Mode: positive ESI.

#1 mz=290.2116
79.054/28 = C6H7+
81.070/19 = C6H9+
83.049/16 = C5H7O+
85.065/21 = C5H9O+
91.054/34 = C7H7+
93.070/26 = C7H9+
95.086/17 = C7H11+
99.044/21 = C5H7O2+
105.070/26 = C8H9+
107.085/18 = C8H11+
117.070/18 = C9H9+
119.086/25 = C9H11+
131.086/23 = C10H11+
135.080/17 = C9H11O+
138.128/75 = C9H16N+
145.101/16 = C11H13+
153.091/18 = C9H13O2+
188.116/17
190.131/18
206.126/17
214.131/33
220.142/22
230.162/33
231.138/26 = C15H19O2+ loss of C3H9N
232.142/100
241.107/23
272.173/69
290.213/88 = C18H28NO2+ (precursor)
Call: Best ion formula, uncertain: C18H28NO2+. Confidence 0.81. Eluted at 435 s.

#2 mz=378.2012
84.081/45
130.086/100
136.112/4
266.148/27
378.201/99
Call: By mass alone: 130.086 C6H12NO2+, 84.081 C5H10N+. No formula scored well. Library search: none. Eluted at 457 s.

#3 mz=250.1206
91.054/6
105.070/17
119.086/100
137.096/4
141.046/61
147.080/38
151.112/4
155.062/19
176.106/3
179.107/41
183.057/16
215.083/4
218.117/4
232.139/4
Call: By mass alone: 119.086 C9H11+, 105.070 C8H9+, 91.054 C7H7+. No formula scored well. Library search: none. Eluted at 474 s.

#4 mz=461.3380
81.070/37 = C6H9+
93.070/26 = C7H9+
95.049/19 = C6H7O+
95.085/43 = C7H11+
105.070/30 = C8H9+
107.086/39 = C8H11+
109.065/18 = C7H9O+
109.101/48 = C8H13+
114.091/100 = C6H12NO+
119.086/36 = C9H11+
121.101/33 = C9H13+
123.080/14 = C8H11O+
123.117/16 = C9H15+
131.086/13 = C10H11+
131.118/78 = C6H15N2O+
133.101/64 = C10H13+
135.080/15 = C9H11O+
135.116/14 = C10H15+
137.096/13 = C9H13O+
145.101/19 = C11H13+
147.117/31 = C11H15+
151.075/16 = C9H11O2+
159.081/13 = C11H11O+
161.096/14 = C11H13O+
163.112/13 = C11H15O+
215.175/43 = C11H23N2O2+
417.348/65 = C26H45N2O2+ loss of CO2
461.344/39
Call: Ion C27H45N2O4+, likely [M+H]+ of C27H44N2O4; structure open. Confidence 0.76. Eluted at 483 s.

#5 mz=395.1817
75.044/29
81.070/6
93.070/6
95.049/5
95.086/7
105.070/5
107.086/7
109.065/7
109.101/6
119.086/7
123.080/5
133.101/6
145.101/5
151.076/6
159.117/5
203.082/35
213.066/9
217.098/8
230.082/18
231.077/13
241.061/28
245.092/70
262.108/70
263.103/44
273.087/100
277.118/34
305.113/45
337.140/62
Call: By mass alone: 159.117 C12H15+, 145.101 C11H13+, 133.101 C10H13+, 123.080 C8H11O+, 119.086 C9H11+, 109.101 C8H13+, 109.065 C7H9O+, 107.086 C8H11+, 105.070 C8H9+, 95.086 C7H11+, 95.049 C6H7O+, 93.070 C7H9+, 81.070 C6H9+, 75.044 C3H7O2+. Candidate ion formulas, none certain: C19H27N2O7+ (score 0.40, explains 85%). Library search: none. Eluted at 522 s.

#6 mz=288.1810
85.029/23 = C4H5O2+
86.097/29 = C5H12N+
93.070/6 = C7H9+
95.086/16 = C7H11+
97.065/16 = C6H9O+
105.070/6 = C8H9+
107.086/13 = C8H11+
109.065/7 = C7H9O+
109.101/8 = C8H13+
113.096/6 = C7H13O+
119.085/7 = C9H11+
125.096/31 = C8H13O+
133.101/6 = C10H13+
137.096/30 = C9H13O+
139.076/12 = C8H11O2+
151.112/7 = C10H15O+
153.091/9 = C9H13O2+
155.107/19 = C9H15O2+
161.096/14 = C11H13O+
163.075/10
179.107/28 = C11H15O2+
181.086/10
193.123/6 = C12H17O2+ loss of C2H9NO3
197.117/20 = C11H17O3+ loss of C3H9NO2
198.136/7
203.106/9 = C13H15O2+ loss of CH11NO3
221.117/41 = C13H17O3+ loss of CH9NO2
239.128/100 = C13H19O4+ loss of CH7NO
Call: Best ion formula, uncertain: C14H26NO5+. Confidence 0.81. Eluted at 523 s.
Candidates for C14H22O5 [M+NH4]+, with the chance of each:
  0.17 COC(=O)CCC1CCCC(CCC(=O)OC)C1=O
  0.83 none of these

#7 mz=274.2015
86.097/100 = C5H12N+
132.102/19 = C6H14NO2+
228.196/51 = C13H26NO2+ loss of CH2O2
Call: Ion C14H28NO4+, likely [M+H]+ of C14H27NO4; structure open. Likely class: Carboxylic acids and derivatives. Confidence 0.85. Eluted at 528 s.

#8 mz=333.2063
81.070/29 = C6H9+
93.070/25 = C7H9+
95.049/22 = C6H7O+
95.086/38 = C7H11+
105.070/37 = C8H9+
107.086/45 = C8H11+
109.065/30 = C7H9O+
109.101/34 = C8H13+
119.086/32 = C9H11+
121.101/25 = C9H13+
131.085/24 = C10H11+
133.101/29 = C10H13+
135.080/32 = C9H11O+
145.101/25 = C11H13+
151.075/32 = C9H11O2+
157.101/25 = C12H13+
161.096/22 = C11H13O+
163.075/27 = C10H11O2+
171.117/22 = C13H15+
213.127/23 = C15H17O+
217.086/32 = C13H13O3+
273.149/24 = C17H21O3+ loss of C3H8O
283.071/38
297.185/23 = C20H25O2+ loss of 2 H2O
301.143/60
315.159/28
315.196/52 = C20H27O3+ loss of H2O
333.206/100 = C20H29O4+ (precursor)
Call: Composition C20H29O4+; not identified further. Confidence 1.00. Eluted at 538 s.

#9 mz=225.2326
81.070/8 = C6H9+
84.081/13 = C5H10N+
86.096/11 = C5H12N+
91.054/3
93.070/3 = C7H9+
95.085/7 = C7H11+
99.044/4
105.070/7 = C8H9+
107.086/9 = C8H11+
109.065/7
109.101/5 = C8H13+
119.085/5 = C9H11+
121.101/5 = C9H13+
123.080/5
123.117/17 = C9H15+
133.101/3
138.128/14 = C9H16N+ loss of C5H13N
140.143/27 = C9H18N+ loss of C5H11N
147.117/16
151.112/10
154.159/69 = C10H20N+ loss of C4H9N
157.170/9 = C9H21N2+ loss of C5H8
165.091/4
165.127/11
193.122/23
207.138/3
208.206/13 = C14H26N+ loss of NH3
225.233/100 = C14H29N2+ (precursor)
Call: Ion C14H29N2+, likely [M+H]+ of C14H28N2; structure open. Confidence 0.81. Eluted at 541 s.

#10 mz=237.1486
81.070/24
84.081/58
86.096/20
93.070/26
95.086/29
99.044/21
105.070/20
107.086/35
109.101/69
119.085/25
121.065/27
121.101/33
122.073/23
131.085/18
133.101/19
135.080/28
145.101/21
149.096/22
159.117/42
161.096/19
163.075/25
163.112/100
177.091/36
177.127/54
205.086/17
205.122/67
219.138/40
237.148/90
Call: Losses from the precursor: H2O to 219.138, CH4O to 205.122, C2H4O2 to 177.127. By mass alone: 163.112 C11H15O+, 159.117 C12H15+, 149.096 C10H13O+, 145.101 C11H13+, 135.080 C9H11O+, 133.101 C10H13+, 131.085 C10H11+, 121.101 C9H13+, 121.065 C8H9O+, 119.085 C9H11+, 109.101 C8H13+, 107.086 C8H11+, 105.070 C8H9+, 99.044 C5H7O2+, 95.086 C7H11+, 93.070 C7H9+, 86.096 C5H12N+, 84.081 C5H10N+, 81.070 C6H9+. No formula scored well. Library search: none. Eluted at 543 s.

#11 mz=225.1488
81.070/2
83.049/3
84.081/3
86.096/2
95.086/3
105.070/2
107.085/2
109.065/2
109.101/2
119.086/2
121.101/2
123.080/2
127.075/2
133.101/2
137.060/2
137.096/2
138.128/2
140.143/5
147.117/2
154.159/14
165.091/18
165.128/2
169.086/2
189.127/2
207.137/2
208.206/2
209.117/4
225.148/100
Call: Losses from the precursor: 2 H2O to 189.127, C4H8 to 169.086. By mass alone: 169.086 C9H13O3+, 165.128 C11H17O+, 147.117 C11H15+, 137.096 C9H13O+, 137.060 C8H9O2+, 133.101 C10H13+, 127.075 C7H11O2+, 123.080 C8H11O+, 121.101 C9H13+, 119.086 C9H11+, 109.101 C8H13+, 109.065 C7H9O+, 107.085 C8H11+, 105.070 C8H9+, 95.086 C7H11+, 86.096 C5H12N+, 83.049 C5H7O+, 81.070 C6H9+. No formula scored well. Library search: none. Eluted at 551 s.

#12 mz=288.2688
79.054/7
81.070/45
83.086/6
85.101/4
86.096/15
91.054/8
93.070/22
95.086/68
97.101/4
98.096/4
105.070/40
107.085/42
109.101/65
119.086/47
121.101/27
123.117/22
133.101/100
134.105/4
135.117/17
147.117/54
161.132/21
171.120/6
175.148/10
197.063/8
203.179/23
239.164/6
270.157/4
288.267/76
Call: Candidate ion formulas, none certain: C20H34N+ (score 0.88, explains 95%). If C20H34N+: main product ions: 203.179 C15H23+, 175.148 C13H19+, 161.132 C12H17+, 147.117 C11H15+, 135.117 C10H15+, 133.101 C10H13+, 123.117 C9H15+, 121.101 C9H13+, 119.086 C9H11+, 109.101 C8H13+, 107.085 C8H11+, 105.070 C8H9+, 98.096 C6H12N+, 95.086 C7H11+, 93.070 C7H9+, 91.054 C7H7+, 86.096 C5H12N+, 83.086 C6H11+, 81.070 C6H9+, 79.054 C6H7+. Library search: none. Eluted at 572 s.

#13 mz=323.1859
81.070/22 = C6H9+
85.065/16 = C5H9O+
93.070/18 = C7H9+
95.086/31 = C7H11+
105.070/16 = C8H9+
107.086/25 = C8H11+
109.065/15 = C7H9O+
109.101/24 = C8H13+
115.039/20 = C5H7O3+
119.086/20 = C9H11+
121.101/21 = C9H13+
123.117/14 = C9H15+
133.065/16 = C9H9O+
133.101/19 = C10H13+
147.117/14 = C11H15+
161.096/16 = C11H13O+
191.143/15 = C13H19O+
207.101/15 = C12H15O3+
231.138/27 = C15H19O2+ loss of C3H8O3
245.154/14 = C16H21O2+ loss of C2H6O3
249.148/15 = C15H21O3+ loss of C3H6O2
263.143/15
263.165/14 = C16H23O3+ loss of C2H4O2
291.135/17
291.160/44 = C17H23O4+ loss of CH4O
291.195/14
305.175/26 = C18H25O4+ loss of H2O
323.185/100 = C18H27O5+ (precursor)
Call: Best ion formula, uncertain: C18H27O5+. This scan alone may not settle the call. Confidence 0.85. Eluted at 608 s.

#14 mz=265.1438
79.054/2 = C6H7+
81.070/8 = C6H9+
85.065/3 = C5H9O+
93.070/5 = C7H9+
95.086/9 = C7H11+
105.070/4 = C8H9+
107.086/8 = C8H11+
109.101/5 = C8H13+
119.086/3 = C9H11+
121.101/6 = C9H13+
123.080/4 = C8H11O+
131.086/5 = C10H11+
133.101/3 = C10H13+
135.081/3 = C9H11O+
135.117/3 = C10H15+
145.101/8 = C11H13+
149.096/6 = C10H13O+
159.081/3 = C11H11O+
159.117/2 = C12H15+
163.112/3 = C11H15O+
173.096/7 = C12H13O+ loss of C3H8O3
177.127/3 = C12H17O+ loss of C3H4O3
190.099/3 = C12H14O2+•
191.107/5 = C12H15O2+ loss of C3H6O2
205.123/8 = C13H17O2+ loss of C2H4O2
233.117/3 = C14H17O3+ loss of CH4O
247.206/14
265.143/100 = C15H21O4+ (precursor)
Call: Composition C15H21O4+; not identified further. Confidence 1.00. Eluted at 639 s.
Candidates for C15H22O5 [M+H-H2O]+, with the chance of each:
  0.12 artemisinin, CC1CCC2C(C)C(=O)OC3OC4(C)CCC1C32OO4
  0.88 none of these

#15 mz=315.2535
81.070/36 = C6H9+
83.086/100 = C6H11+
85.101/20 = C6H13+
93.070/17 = C7H9+
95.086/69 = C7H11+
97.101/36 = C7H13+
107.086/24 = C8H11+
109.065/10 = C7H9O+
109.101/24 = C8H13+
113.096/28 = C7H13O+
115.112/45 = C7H15O+
121.101/19 = C9H13+
123.081/41 = C8H11O+
123.117/13 = C9H15+
125.096/49 = C8H13O+
129.055/11 = C6H9O3+
133.101/12 = C10H13+
135.080/16 = C9H11O+
135.117/13 = C10H15+
141.091/18 = C8H13O2+
155.107/24 = C9H15O2+
171.117/13 = C13H15+
187.133/22 = C10H19O3+
203.127/24 = C10H19O4+
233.190/11 = C16H25O+ loss of C2H10O3
251.201/48 = C16H27O2+ loss of C2H8O2
283.170/11
297.335/16
Call: Ion C18H35O4+, likely [M+H]+ of C18H34O4; structure open. Confidence 0.86. Eluted at 643 s.

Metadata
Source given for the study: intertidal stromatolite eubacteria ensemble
Mass spectrometer: Q Exactive
Study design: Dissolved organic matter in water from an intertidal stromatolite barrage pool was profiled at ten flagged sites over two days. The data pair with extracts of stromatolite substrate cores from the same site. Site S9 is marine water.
Site: S9
Method: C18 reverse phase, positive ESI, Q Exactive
Setting: marine water
Material: pool water (dissolved organic matter)
Dataset: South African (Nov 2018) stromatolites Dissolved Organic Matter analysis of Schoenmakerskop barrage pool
